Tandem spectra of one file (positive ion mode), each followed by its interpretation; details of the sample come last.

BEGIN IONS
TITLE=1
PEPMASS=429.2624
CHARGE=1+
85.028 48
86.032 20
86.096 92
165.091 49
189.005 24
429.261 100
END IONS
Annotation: No formula scored well. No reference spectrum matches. Elutes at 16.1 min. Energy setting: 40.

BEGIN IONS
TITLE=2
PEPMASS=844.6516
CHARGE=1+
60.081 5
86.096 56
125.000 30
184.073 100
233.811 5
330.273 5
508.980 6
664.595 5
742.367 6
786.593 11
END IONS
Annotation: No formula scored well. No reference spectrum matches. Elutes at 16.7 min. Energy setting: 40.

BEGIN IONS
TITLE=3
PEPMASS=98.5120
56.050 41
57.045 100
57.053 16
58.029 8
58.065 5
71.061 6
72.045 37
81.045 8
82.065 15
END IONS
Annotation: No formula scored well. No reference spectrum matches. The spectrum may be mixed. Elutes at 16.4 min. Energy setting: 40.

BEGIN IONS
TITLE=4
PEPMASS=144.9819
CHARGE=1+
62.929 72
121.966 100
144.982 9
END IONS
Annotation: Likely inorganic or metal-containing ion. Elutes at 16.2 min. Energy setting: 40.

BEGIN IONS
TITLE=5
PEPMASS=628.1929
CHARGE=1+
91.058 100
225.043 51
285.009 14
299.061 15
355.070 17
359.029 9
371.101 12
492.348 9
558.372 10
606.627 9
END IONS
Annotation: Likely siloxane background ion. Elutes at 16.5 min. Energy setting: 40.

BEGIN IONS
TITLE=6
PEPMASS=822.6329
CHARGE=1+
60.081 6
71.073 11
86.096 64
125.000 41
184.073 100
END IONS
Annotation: Probably PC O-40:5, C48H88NO7P, as [M+H]+. Elutes at 16.1 min. Energy setting: 40.
Annotated peaks: 184.073 C5H15NO4P+ | 125.000 C2H6O4P+ | 86.096 C5H12N+ | 60.081 C3H10N+

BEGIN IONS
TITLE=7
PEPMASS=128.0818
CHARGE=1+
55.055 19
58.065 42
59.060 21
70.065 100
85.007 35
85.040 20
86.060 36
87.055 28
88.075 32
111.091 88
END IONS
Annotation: Tentative composition C5H10N3O+. This ion alone may not settle the call. The spectrum may be mixed. Elutes at 16.7 min. Energy setting: 40.
Annotated peaks: 88.075 C4H10NO+ | 87.055 C3H7N2O+ | 86.060 C4H8NO+ | 85.040 C3H5N2O+ | 70.065 C4H8N+ | 59.060 C2H7N2+ | 58.065 C3H8N+ | 55.055 C4H7+

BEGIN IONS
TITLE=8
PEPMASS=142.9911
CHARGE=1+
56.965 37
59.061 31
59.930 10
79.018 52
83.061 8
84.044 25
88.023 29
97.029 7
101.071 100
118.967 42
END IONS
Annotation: No formula scored well. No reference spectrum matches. The spectrum may be mixed. Elutes at 16.3 min. Energy setting: 40.

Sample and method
Species: Canis lupus familiaris
Instrument: Thermo Q Exactive Orbitrap
Material: serum
Run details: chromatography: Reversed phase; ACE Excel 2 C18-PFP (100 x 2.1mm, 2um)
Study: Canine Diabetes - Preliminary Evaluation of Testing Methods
